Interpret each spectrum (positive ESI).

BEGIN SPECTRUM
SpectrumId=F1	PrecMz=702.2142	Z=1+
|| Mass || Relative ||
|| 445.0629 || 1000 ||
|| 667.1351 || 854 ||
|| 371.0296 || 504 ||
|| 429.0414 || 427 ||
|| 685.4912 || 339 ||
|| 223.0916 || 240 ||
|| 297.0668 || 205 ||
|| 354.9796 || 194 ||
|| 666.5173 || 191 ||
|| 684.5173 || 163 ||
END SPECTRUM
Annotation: Reads as siloxane background ion. This scan alone may not settle the call. Retention 715 s.

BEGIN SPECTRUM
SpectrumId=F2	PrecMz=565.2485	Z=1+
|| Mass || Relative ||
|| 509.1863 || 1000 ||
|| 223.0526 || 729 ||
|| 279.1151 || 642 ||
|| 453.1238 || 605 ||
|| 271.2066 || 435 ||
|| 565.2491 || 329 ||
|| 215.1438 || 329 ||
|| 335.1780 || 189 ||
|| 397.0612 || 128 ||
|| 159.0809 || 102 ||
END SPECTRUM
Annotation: Tentative composition C29H43O7P2+. Retention 721 s.
Peak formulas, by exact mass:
565.2491: precursor
509.1863: C25H35O7P2+ (C4H8 lost)
453.1238: C21H27O7P2+ (C8H16 lost)
397.0612: C17H19O7P2+ (C12H24 lost)
335.1780: C19H28O3P+
279.1151: C15H20O3P+
271.2066: C19H27O+
223.0526: C11H12O3P+
215.1438: C15H19O+
159.0809: C11H11O+

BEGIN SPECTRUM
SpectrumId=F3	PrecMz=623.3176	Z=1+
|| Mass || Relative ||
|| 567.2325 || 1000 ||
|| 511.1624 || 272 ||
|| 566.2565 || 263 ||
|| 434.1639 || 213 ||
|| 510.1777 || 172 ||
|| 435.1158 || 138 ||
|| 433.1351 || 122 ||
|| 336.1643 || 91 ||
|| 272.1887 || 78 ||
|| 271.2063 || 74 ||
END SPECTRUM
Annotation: Tentative composition C33H51O7P2+. The selected precursor is its M+2 isotope peak. Retention 722 s.

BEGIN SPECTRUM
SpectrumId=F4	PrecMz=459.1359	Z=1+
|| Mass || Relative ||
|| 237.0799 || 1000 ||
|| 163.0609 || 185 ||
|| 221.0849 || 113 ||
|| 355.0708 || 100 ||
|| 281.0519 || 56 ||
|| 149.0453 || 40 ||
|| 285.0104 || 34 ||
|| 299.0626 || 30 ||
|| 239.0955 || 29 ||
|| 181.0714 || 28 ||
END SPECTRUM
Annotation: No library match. Ranked ion formulas (unconfirmed): C17H31O10S2+, score 0.12. Retention 726 s.

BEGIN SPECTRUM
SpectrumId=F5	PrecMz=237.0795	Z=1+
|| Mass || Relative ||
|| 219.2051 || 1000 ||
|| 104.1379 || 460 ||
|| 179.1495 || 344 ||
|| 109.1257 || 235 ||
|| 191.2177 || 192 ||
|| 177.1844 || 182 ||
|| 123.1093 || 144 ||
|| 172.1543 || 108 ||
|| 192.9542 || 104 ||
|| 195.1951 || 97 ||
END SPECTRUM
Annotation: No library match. No confident formula. Retention 734 s.

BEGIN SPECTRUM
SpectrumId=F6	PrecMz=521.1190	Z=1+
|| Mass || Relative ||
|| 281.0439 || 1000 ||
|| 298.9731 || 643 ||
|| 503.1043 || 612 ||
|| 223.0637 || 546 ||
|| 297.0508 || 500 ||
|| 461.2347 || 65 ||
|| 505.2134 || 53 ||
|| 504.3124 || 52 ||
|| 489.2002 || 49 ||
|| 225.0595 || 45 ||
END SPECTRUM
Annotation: Reads as siloxane background ion. This scan alone may not settle the call. Retention 737 s.

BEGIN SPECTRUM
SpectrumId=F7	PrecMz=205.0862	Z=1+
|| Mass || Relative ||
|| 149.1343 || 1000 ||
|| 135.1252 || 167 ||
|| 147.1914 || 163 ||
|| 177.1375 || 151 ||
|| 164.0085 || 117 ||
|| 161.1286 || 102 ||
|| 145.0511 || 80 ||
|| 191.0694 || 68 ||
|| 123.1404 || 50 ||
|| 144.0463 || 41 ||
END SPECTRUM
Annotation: Tentative composition C12H13O3+. This scan alone may not settle the call. Some main peaks are unassigned, so the spectrum may be mixed. Retention 739 s.

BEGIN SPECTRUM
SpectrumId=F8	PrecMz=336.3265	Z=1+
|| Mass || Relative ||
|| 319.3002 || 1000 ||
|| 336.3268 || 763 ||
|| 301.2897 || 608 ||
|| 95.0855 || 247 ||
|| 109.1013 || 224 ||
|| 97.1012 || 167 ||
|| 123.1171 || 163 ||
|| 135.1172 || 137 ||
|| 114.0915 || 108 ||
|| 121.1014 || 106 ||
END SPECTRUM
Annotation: Ion formula C22H42NO+; adduct and structure open. Retention 742 s.
Peak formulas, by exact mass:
336.3268: precursor
319.3002: C22H39O+ (NH3 lost)
301.2897: C22H37+ (H2O + NH3 lost)
135.1172: C10H15+
123.1171: C9H15+
121.1014: C9H13+
114.0915: C6H12NO+
109.1013: C8H13+
97.1012: C7H13+
95.0855: C7H11+

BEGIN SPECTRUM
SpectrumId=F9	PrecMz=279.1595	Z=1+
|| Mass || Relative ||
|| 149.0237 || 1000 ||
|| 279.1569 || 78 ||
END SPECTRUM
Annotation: Ion C16H23O4+, likely [M+H]+ of C16H22O4; structure open. Likely class: Benzene and substituted derivatives. Retention 745 s.
Ranked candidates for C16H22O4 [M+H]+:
Dibutyl phthalate, CCCCOC(=O)c1ccccc1C(=O)OCCCC (34%)
Octyl hydrogen phthalate, CCCCCCCCOC(=O)c1ccccc1C(=O)O (5%)
Diisobutyl phthalate, CC(C)COC(=O)c1ccccc1C(=O)OCC(C)C (5%)
none of these (56%)
Peak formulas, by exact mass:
279.1569: precursor
149.0237: C8H5O3+ (C8H18O lost)

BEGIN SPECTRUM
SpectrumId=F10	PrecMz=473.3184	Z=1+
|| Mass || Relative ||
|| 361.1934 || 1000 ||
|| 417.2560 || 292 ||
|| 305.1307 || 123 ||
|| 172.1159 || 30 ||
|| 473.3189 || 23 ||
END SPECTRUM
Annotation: Tentative composition C29H46O3P+. Likely class: Benzene and substituted derivatives. Retention 753 s.
Ranked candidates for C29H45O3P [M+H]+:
CC(C)(C)c1ccc(OP(C)(=O)Oc2ccc(C(C)(C)C)cc2C(C)(C)C)c(C(C)(C)C)c1 (30%)
bis(2,4-ditert-butylphenyl) methyl phosphite, COP(Oc1ccc(C(C)(C)C)cc1C(C)(C)C)Oc1ccc(C(C)(C)C)cc1C(C)(C)C (11%)
Cc1cc(C(C)(C)C)c(OP(O)Oc2ccc(C(C)(C)C)cc2C(C)(C)C)c(C(C)(C)C)c1 (4%)
Cc1cc(C(C)(C)C)cc(C(C)(C)C)c1OP(O)Oc1ccc(C(C)(C)C)cc1C(C)(C)C (3%)
none of these (52%)
Peak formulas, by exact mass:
473.3189: precursor
417.2560: C25H38O3P+ (C4H8 lost)
361.1934: C21H30O3P+ (C8H16 lost)
305.1307: C17H22O3P+ (C12H24 lost)

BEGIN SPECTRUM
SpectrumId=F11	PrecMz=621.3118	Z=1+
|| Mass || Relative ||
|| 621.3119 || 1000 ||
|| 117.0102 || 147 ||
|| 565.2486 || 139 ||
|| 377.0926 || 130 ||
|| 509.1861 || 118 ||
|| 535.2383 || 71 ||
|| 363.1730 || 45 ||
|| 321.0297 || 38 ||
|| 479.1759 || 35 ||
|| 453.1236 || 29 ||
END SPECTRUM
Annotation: Ion C33H51O7P2+, likely [M+H]+ of C33H50O7P2; structure open. This scan alone may not settle the call. Retention 769 s.
Ranked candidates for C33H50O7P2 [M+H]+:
CC(C)(C)c1ccc(OP2OCC3(CO2)COP(=O)(Oc2ccc(C(C)(C)C)cc2C(C)(C)C)OC3)c(C(C)(C)C)c1 (29%)
CC(C)(C)c1ccc(OP2(=O)OCC3(CO2)COP(=O)(c2ccc(C(C)(C)C)cc2C(C)(C)C)OC3)c(C(C)(C)C)c1 (in silico) (3%)
none of these (68%)
Peak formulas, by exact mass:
621.3119: precursor
565.2486: C29H43O7P2+ (C4H8 lost)
535.2383: C28H41O6P2+ (C5H10O lost)
509.1861: C25H35O7P2+ (C8H16 lost)
479.1759: C24H33O6P2+ (C9H18O lost)
453.1236: C21H27O7P2+ (C12H24 lost)
377.0926: C15H23O7P2+
363.1730: C20H28O4P+
321.0297: C11H15O7P2+

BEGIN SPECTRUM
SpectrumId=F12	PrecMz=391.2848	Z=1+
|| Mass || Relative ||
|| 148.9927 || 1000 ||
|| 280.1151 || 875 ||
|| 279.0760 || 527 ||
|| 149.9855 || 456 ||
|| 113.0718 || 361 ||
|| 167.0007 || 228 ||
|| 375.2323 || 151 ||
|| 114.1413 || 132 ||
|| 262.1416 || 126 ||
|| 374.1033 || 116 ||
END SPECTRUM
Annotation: Tentative composition C24H39O4+. This scan alone may not settle the call. Some main peaks are unassigned, so the spectrum may be mixed. Retention 772 s.

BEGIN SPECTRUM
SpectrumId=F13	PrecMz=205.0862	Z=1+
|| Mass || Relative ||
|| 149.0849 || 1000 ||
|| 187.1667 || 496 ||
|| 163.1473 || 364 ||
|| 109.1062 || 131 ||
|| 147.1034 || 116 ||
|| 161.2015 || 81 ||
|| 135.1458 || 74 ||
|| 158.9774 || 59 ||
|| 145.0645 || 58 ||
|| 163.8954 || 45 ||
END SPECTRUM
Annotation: Tentative composition C12H13O3+. This scan alone may not settle the call. Some main peaks are unassigned, so the spectrum may be mixed. Retention 774 s.

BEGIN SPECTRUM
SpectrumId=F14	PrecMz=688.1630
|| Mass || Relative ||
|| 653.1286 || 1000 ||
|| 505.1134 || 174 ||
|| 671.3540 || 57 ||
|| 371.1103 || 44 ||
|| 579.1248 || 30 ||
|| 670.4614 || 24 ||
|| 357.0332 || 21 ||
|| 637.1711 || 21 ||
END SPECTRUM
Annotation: Reads as siloxane background ion. This scan alone may not settle the call. Retention 776 s.

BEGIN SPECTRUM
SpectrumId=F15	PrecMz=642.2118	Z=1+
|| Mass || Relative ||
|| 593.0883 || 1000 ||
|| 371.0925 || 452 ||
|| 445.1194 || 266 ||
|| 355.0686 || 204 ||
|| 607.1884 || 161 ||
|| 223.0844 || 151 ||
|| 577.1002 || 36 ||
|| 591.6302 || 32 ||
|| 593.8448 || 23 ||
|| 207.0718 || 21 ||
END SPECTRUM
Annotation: Reads as siloxane background ion. This scan alone may not settle the call. Retention 779 s.

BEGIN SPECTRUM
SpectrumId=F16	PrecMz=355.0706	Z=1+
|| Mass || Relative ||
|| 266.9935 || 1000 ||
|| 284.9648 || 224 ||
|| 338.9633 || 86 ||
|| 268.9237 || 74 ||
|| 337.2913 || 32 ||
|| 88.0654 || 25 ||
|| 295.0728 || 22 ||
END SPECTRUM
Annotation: Reads as siloxane background ion. This scan alone may not settle the call. Retention 782 s.

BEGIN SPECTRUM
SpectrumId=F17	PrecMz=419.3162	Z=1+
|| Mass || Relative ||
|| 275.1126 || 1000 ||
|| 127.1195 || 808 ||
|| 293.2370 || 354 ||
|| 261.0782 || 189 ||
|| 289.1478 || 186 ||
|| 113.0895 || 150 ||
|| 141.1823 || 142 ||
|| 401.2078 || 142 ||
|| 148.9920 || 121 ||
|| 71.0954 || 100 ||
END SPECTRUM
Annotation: Ion formula C26H43O4+; adduct and structure open. This scan alone may not settle the call. Some main peaks are unassigned, so the spectrum may be mixed. Retention 795 s.

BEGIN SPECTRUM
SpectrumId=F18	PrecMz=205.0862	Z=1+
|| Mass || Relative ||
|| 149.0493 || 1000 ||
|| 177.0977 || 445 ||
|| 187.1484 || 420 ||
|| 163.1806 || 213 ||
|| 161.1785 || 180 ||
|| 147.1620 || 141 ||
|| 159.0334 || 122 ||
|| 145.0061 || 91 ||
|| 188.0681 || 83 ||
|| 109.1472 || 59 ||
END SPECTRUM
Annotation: Tentative composition C12H13O3+. This scan alone may not settle the call. Some main peaks are unassigned, so the spectrum may be mixed. Retention 796 s.

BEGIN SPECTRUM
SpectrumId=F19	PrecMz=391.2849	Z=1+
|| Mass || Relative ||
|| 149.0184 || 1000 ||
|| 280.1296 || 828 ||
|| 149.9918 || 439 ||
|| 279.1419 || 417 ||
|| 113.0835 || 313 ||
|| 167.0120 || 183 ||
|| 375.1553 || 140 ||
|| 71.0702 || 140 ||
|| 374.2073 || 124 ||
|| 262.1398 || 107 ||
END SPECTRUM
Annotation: Tentative composition C24H39O4+. Some main peaks are unassigned, so the spectrum may be mixed. Retention 802 s.

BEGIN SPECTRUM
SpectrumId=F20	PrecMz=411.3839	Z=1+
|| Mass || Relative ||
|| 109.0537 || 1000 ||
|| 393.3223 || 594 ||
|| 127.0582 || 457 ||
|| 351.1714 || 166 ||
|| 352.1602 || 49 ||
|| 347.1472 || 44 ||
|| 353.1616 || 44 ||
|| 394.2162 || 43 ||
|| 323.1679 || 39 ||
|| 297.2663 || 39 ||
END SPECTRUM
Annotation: Ion formula C26H51O3+; adduct and structure open. This scan alone may not settle the call. Some main peaks are unassigned, so the spectrum may be mixed. Retention 812 s.

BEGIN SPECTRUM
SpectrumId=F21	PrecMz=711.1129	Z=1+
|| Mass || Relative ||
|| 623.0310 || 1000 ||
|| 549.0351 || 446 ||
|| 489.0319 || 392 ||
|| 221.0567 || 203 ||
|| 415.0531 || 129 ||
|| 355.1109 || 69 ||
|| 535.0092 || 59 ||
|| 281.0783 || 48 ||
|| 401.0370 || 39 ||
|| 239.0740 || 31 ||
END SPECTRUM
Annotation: Reads as siloxane background ion. This scan alone may not settle the call. Retention 815 s.

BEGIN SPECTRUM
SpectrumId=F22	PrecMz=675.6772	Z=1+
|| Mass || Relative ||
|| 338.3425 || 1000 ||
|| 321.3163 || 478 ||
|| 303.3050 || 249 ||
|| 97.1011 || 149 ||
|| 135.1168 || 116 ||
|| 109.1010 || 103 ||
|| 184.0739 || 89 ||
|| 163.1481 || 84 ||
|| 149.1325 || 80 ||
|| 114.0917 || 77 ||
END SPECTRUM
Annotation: Tentative composition C44H87N2O2+. Retention 823 s.
Peak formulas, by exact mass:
338.3425: C22H44NO+
321.3163: C22H41O+
303.3050: C22H39+
163.1481: C12H19+
149.1325: C11H17+
135.1168: C10H15+
114.0917: C6H12NO+
109.1010: C8H13+
97.1011: C7H13+

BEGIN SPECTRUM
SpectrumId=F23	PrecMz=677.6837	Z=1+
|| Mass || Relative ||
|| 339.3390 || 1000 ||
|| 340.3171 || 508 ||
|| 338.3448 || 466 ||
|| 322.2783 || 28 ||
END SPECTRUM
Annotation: Tentative composition C44H87N2O2+. The selected precursor is its M+2 isotope peak. Retention 826 s.

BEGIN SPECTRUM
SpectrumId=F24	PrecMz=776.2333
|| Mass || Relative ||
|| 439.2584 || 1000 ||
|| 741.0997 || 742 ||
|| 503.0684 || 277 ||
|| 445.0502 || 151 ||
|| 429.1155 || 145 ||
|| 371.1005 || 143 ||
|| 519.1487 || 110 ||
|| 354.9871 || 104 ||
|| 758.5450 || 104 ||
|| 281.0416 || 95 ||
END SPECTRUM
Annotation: Reads as siloxane background ion. This scan alone may not settle the call. Retention 827 s.

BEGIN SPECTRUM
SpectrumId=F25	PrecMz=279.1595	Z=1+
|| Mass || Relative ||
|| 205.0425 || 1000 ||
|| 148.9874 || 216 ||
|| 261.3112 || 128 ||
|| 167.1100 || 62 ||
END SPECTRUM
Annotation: Tentative composition C16H23O4+. Some main peaks are unassigned, so the spectrum may be mixed. Retention 827 s.

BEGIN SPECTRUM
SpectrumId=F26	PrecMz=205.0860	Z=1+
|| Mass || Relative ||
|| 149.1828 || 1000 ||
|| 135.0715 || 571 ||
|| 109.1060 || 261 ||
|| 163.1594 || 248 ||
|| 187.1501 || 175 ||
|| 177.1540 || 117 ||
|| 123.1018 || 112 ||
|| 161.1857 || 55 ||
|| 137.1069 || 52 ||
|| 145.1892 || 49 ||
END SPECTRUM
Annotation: Ion formula C12H13O3+; adduct and structure open. This scan alone may not settle the call. Some main peaks are unassigned, so the spectrum may be mixed. Retention 832 s.

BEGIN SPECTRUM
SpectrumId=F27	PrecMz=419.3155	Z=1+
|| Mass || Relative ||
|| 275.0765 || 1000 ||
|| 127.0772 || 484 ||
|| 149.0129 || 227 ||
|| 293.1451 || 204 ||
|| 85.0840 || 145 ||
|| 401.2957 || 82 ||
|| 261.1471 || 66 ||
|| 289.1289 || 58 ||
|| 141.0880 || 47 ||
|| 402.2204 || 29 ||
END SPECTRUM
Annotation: Tentative composition C26H43O4+. This scan alone may not settle the call. Some main peaks are unassigned, so the spectrum may be mixed. Retention 834 s.

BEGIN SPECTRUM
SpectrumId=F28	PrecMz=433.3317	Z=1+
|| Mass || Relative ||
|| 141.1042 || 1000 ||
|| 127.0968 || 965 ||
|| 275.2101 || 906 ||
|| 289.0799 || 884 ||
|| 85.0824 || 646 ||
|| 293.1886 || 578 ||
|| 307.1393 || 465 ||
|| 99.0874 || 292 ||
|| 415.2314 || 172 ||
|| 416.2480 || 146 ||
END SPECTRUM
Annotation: Tentative composition C27H45O4+. This scan alone may not settle the call. Some main peaks are unassigned, so the spectrum may be mixed. Retention 835 s.

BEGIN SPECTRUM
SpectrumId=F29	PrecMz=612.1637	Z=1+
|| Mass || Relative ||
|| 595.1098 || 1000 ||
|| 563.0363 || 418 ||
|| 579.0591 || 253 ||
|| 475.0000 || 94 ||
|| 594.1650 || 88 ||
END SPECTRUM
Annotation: Reads as siloxane background ion. This scan alone may not settle the call. Retention 837 s.

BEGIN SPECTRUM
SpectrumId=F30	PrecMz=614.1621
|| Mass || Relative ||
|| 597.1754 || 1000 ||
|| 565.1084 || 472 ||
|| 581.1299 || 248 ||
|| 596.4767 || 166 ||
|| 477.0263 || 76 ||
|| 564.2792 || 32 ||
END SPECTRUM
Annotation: Reads as siloxane background ion. This scan alone may not settle the call. Retention 839 s.

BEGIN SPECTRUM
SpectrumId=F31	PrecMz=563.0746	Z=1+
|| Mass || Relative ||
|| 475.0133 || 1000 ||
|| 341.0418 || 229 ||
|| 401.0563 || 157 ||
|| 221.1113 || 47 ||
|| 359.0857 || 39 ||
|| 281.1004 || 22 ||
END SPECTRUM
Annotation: Reads as siloxane background ion. This scan alone may not settle the call. Retention 840 s.

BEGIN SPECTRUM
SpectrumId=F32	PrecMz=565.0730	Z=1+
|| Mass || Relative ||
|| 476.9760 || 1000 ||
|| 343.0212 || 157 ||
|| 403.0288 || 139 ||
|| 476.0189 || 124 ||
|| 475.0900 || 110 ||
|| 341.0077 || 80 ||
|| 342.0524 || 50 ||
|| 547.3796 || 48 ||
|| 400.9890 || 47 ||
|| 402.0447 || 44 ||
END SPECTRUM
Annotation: Reads as siloxane background ion. This scan alone may not settle the call. Retention 841 s.

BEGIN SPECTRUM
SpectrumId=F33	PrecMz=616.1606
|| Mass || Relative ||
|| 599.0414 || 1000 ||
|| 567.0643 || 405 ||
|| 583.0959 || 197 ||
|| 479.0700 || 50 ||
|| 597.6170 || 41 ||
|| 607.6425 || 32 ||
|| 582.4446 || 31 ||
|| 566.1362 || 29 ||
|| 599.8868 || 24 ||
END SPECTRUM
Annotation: Reads as siloxane background ion. This scan alone may not settle the call. Retention 843 s.

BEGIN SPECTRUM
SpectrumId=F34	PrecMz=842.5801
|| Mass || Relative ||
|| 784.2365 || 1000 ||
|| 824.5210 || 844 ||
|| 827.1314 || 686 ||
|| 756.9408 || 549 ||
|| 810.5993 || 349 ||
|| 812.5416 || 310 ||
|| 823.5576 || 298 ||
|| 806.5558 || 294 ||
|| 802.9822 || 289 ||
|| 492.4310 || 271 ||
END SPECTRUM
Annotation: Tentative composition C50H76N5O6+. Another ion of the same compound would help confirm this. Retention 849 s.

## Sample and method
Source: Homo sapiens
MS platform: LTQ Velos ETD
Method: lipidomics LC-MS/MS positive mode
Clinical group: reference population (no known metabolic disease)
Material: cerebrospinal fluid
Study: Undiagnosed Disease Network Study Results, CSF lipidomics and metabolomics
